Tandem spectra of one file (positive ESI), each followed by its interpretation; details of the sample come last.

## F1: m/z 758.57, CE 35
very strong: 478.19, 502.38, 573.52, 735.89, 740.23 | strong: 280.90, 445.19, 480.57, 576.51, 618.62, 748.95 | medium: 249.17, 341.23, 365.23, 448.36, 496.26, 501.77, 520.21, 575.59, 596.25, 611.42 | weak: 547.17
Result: Tentative composition C42H81NO8P+. tR 1965 s.

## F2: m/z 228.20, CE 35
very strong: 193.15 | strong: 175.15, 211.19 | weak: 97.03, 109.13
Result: The ion is C13H26NO2+. This scan alone may not settle the call. tR 1971 s.

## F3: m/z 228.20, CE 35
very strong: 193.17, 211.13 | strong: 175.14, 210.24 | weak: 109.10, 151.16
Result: Tentative composition C13H26NO2+. This scan alone may not settle the call. tR 1972 s.

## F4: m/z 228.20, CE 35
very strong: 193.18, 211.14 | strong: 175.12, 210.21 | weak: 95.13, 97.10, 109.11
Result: Tentative composition C13H26NO2+. This scan alone may not settle the call. tR 1974 s.

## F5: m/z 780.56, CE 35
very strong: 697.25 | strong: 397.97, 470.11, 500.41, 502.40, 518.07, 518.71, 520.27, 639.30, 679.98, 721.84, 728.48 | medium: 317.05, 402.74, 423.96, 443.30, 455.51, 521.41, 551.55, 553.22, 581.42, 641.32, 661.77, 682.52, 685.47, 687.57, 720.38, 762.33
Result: Tentative composition C42H80NNaO8P+. This ion alone may not settle the call. tR 1975 s.

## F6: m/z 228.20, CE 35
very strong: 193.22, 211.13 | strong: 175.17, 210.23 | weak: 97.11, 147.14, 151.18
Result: The ion is C13H26NO2+. This scan alone may not settle the call. tR 1976 s.

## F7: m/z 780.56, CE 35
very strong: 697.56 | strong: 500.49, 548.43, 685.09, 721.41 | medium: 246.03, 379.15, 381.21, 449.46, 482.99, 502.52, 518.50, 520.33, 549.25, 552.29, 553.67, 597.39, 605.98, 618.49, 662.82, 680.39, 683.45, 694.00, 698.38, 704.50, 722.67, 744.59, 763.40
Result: Tentative composition C42H80NNaO8P+. This ion alone may not settle the call. tR 1977 s.

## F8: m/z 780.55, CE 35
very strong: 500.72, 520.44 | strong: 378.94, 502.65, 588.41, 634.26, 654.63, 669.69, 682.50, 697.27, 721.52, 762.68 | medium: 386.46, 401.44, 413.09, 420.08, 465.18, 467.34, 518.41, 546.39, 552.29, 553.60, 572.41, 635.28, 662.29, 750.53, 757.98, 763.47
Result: Tentative composition C42H80NNaO8P+. This ion alone may not settle the call. tR 1978 s.

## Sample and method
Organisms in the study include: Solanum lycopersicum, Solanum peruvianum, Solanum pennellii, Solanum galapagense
Acquired on: LTQ-FT (Thermo Fisher Scientific)
This injection: tissue: fruit; cultivar: LA1777; organism: Solanum habrochaites
Study: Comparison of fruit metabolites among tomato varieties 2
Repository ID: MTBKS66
